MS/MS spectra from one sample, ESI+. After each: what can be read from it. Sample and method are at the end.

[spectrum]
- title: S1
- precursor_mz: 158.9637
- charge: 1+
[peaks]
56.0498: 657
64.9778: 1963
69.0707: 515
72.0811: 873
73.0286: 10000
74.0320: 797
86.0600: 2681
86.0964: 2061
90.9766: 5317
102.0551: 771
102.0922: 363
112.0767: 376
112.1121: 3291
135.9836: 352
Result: Likely inorganic or metal-containing ion. A better scan would help confirm this. Retention time: 6.1 min.

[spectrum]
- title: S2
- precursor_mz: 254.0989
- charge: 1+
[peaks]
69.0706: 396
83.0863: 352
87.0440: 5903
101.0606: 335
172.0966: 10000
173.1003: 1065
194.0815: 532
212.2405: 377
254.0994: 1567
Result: Tentatively 2-[acetyl(2-acetyloxyethyl)amino]ethyl acetate, CC(=O)OCCN(CCOC(C)=O)C(C)=O (C10H17NO5, [M+Na]+). Likely class: Carboxylic acids and derivatives. Retention time: 6.3 min.
Chance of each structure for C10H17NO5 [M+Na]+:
- 0.65 2-[acetyl(2-acetyloxyethyl)amino]ethyl acetate, CC(=O)OCCN(CCOC(C)=O)C(C)=O
- 0.35 something else
Peaks:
- 87.0440 C4H7O2+
- 172.0966 C8H14NO3+
- 194.0815 C10H12NO3+
- 254.0994 precursor

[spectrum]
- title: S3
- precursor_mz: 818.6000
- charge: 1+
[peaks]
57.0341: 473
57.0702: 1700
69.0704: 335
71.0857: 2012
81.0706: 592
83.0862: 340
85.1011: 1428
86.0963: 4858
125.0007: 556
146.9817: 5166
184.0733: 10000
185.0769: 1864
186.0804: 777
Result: By mass alone: 86.0963 C5H12N+, 85.1011 C6H13+, 81.0706 C6H9+, 71.0857 C5H11+, 57.0702 C4H9+. Formula: undetermined. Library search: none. Retention time: 6.2 min.

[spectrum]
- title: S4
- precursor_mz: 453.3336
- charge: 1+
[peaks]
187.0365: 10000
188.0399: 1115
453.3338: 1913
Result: Best ion formula, uncertain: C28H46NaO3+. Retention time: 6.3 min.
Chance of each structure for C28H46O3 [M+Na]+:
- 0.11 Cc1c(O)cc2c(c1C=O)OC(C)(CCCC(C)CCCC(C)CCCC(C)C)CC2
- 0.10 Cc1cc(O)c(C=O)c2c1OC(C)(CCCC(C)CCCC(C)CCCC(C)C)CC2
- 0.06 CC(=O)c1c(O)ccc2c1OC(C)(CCCC(C)CCCC(C)CCCC(C)C)CC2
- 0.04 CC(=O)c1cc2c(cc1O)OC(C)(CCCC(C)CCCC(C)CCCC(C)C)CC2
- 0.69 something else
Peaks:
- 187.0365 C9H8NaO3+
- 453.3338 precursor

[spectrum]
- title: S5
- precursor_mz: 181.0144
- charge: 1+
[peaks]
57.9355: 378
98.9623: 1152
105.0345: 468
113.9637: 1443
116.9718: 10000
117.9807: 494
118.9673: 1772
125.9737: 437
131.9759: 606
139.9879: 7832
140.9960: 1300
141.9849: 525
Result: Likely inorganic or metal-containing ion. Retention time: 6.4 min.

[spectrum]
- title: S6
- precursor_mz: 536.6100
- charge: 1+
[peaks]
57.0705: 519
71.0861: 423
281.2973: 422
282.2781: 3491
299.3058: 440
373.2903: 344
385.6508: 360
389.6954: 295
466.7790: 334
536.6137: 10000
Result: By mass alone: 71.0861 C5H11+, 57.0705 C4H9+. Formula: undetermined. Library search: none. Retention time: 6.2 min.

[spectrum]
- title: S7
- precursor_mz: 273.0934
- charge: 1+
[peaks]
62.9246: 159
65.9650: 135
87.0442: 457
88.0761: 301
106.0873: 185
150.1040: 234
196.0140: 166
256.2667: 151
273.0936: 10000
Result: Best ion formula, uncertain: C10H18NaO7+. This ion alone may not settle the call. Retention time: 6.2 min.

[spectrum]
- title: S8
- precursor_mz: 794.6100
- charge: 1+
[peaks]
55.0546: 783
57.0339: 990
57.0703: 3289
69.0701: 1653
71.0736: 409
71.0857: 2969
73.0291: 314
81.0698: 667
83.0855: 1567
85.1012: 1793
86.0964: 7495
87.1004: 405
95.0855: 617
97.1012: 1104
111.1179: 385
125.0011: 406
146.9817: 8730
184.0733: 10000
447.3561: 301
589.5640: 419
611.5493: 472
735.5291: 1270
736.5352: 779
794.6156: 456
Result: C46H85NO7P+; most likely C46H84NO7P as [M+H]+. No structure assigned. Likely class: Glycerophospholipids. A better scan would help confirm this. Retention time: 6.3 min.
Peaks:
- 55.0546 C4H7+
- 57.0339 C3H5O+
- 57.0703 C4H9+
- 69.0701 C5H9+
- 71.0857 C5H11+
- 81.0698 C6H9+
- 83.0855 C6H11+
- 85.1012 C6H13+
- 86.0964 C5H12N+
- 95.0855 C7H11+
- 97.1012 C7H13+
- 184.0733 C5H15NO4P+
- 735.5291 C43H76O7P+

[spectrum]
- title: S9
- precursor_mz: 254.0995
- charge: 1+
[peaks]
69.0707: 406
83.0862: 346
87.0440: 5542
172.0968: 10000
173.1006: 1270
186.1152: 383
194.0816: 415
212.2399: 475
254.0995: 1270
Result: Tentatively 2-[acetyl(2-acetyloxyethyl)amino]ethyl acetate, CC(=O)OCCN(CCOC(C)=O)C(C)=O (C10H17NO5, [M+Na]+). Likely class: Carboxylic acids and derivatives. Retention time: 6.1 min.
Chance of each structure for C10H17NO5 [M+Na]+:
- 0.64 2-[acetyl(2-acetyloxyethyl)amino]ethyl acetate, CC(=O)OCCN(CCOC(C)=O)C(C)=O
- 0.36 something else
Peaks:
- 69.0707 C5H9+
- 87.0440 C4H7O2+
- 172.0968 C8H14NO3+
- 194.0816 C10H12NO3+
- 254.0995 precursor

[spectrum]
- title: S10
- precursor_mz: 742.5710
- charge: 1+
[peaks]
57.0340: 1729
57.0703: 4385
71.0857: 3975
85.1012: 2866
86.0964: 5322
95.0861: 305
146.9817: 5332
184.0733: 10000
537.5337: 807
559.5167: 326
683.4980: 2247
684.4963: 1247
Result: Best ion formula, uncertain: C40H82NNaO7P+. Retention time: 6.2 min.
Peaks:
- 57.0340 C3H5O+
- 57.0703 C4H9+
- 71.0857 C5H11+
- 85.1012 C6H13+
- 86.0964 C5H12N+
- 146.9817 C2H5NaO4P+
- 683.4980 C37H73NaO7P+
- 684.4963 C36H72NNaO7P+

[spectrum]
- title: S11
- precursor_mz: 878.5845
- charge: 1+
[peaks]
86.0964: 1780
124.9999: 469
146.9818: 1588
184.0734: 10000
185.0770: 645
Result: Best ion formula, uncertain: C47H86NNaO10P+. This ion alone may not settle the call. Retention time: 6.1 min.
Peaks:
- 86.0964 C5H12N+
- 146.9818 C2H5NaO4P+

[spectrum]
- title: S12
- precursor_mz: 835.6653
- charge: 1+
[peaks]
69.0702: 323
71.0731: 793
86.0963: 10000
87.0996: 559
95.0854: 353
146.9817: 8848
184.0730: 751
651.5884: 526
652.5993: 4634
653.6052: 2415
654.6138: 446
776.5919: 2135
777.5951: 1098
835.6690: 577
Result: Likely the lipid SM 42:2;O2 (C47H93N2O6P, [M+Na]+). Retention time: 6.3 min.
Peaks:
- 86.0963 C5H12N+
- 146.9817 C2H5NaO4P+
- 776.5919 C44H84NNaO6P+
- 835.6690 precursor

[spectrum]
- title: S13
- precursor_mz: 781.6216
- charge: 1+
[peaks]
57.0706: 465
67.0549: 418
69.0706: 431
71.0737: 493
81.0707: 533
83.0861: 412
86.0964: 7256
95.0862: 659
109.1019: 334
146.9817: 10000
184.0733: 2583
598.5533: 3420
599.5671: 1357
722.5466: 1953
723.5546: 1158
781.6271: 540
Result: C43H87N2NaO6P+; most likely C43H87N2O6P as [M+Na]+. No structure assigned. Retention time: 6.4 min.
Peaks:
- 57.0706 C4H9+
- 67.0549 C5H7+
- 69.0706 C5H9+
- 81.0707 C6H9+
- 83.0861 C6H11+
- 86.0964 C5H12N+
- 95.0862 C7H11+
- 146.9817 C2H5NaO4P+
- 722.5466 C40H78NNaO6P+
- 781.6271 precursor

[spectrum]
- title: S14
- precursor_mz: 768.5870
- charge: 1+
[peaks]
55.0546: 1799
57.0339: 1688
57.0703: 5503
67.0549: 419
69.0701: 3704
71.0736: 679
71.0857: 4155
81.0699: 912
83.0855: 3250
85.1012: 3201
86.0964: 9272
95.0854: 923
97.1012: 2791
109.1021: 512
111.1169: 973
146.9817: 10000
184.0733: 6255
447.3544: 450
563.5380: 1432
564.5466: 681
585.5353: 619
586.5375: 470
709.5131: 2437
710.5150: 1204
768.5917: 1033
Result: Best ion formula, uncertain: C42H84NNaO7P+. Likely class: Glycerophospholipids. Retention time: 6.4 min.
Peaks:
- 55.0546 C4H7+
- 57.0339 C3H5O+
- 57.0703 C4H9+
- 67.0549 C5H7+
- 69.0701 C5H9+
- 71.0857 C5H11+
- 81.0699 C6H9+
- 83.0855 C6H11+
- 85.1012 C6H13+
- 86.0964 C5H12N+
- 95.0854 C7H11+
- 97.1012 C7H13+
- 109.1021 C8H13+
- 111.1169 C8H15+
- 146.9817 C2H5NaO4P+
- 709.5131 C39H75NaO7P+
- 768.5917 precursor

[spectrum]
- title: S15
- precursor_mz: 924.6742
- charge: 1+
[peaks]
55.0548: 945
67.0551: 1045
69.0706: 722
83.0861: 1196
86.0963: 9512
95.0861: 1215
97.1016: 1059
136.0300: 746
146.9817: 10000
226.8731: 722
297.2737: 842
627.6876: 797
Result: By mass alone: 97.1016 C7H13+, 95.0861 C7H11+, 86.0963 C5H12N+, 83.0861 C6H11+, 69.0706 C5H9+, 67.0551 C5H7+, 55.0548 C4H7+. Commonly read as 86.0963 (leucine or isoleucine immonium), though other structures fit. Formula: undetermined. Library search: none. Retention time: 6.4 min.

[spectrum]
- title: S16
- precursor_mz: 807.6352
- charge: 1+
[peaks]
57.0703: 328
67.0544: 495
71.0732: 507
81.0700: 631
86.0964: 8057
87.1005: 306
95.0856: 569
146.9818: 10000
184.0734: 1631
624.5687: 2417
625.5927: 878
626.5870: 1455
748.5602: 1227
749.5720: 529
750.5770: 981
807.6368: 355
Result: Neutral losses: C3H9N to 748.5602. By mass alone: 95.0856 C7H11+, 86.0964 C5H12N+, 81.0700 C6H9+. Formula: undetermined. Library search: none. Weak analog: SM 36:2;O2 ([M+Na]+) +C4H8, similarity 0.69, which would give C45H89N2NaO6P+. Retention time: 6.1 min.

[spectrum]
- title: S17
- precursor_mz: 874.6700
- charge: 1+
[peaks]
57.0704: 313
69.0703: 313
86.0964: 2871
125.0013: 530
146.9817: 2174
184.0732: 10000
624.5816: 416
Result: C52H93NO7P+; most likely C52H92NO7P as [M+H]+. No structure assigned. Likely class: Glycerophospholipids. A better scan would help confirm this. Retention time: 6.3 min.
Peaks:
- 86.0964 C5H12N+
- 184.0732 C5H15NO4P+

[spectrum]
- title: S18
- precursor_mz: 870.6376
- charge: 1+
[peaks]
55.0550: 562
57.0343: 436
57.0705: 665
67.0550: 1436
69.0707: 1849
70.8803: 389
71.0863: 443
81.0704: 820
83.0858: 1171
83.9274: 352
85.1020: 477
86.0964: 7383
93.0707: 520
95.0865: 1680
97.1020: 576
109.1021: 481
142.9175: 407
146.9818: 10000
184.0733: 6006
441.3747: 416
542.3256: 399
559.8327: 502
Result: By mass alone: 97.1020 C7H13+, 95.0865 C7H11+, 93.0707 C7H9+, 86.0964 C5H12N+, 83.0858 C6H11+, 81.0704 C6H9+, 69.0707 C5H9+, 67.0550 C5H7+, 57.0705 C4H9+, 55.0550 C4H7+. Formula: undetermined. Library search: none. Retention time: 6.1 min.

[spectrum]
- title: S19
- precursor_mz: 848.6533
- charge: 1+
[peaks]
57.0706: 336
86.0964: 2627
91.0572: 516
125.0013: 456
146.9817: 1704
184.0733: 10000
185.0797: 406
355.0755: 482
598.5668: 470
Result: C50H91NO7P+; most likely C50H90NO7P as [M+H]+. No structure assigned. A better scan would help confirm this. Retention time: 6.4 min.
Peaks:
- 86.0964 C5H12N+
- 184.0733 C5H15NO4P+

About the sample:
Sample origin: Homo sapiens
Mass spectrometer: Q Exactive
Preparation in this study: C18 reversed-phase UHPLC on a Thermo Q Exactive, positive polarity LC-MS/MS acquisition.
Material: blood plasma
Method: C18 RP-UHPLC, positive mode, Q Exactive
Title: ONR HumanStudy
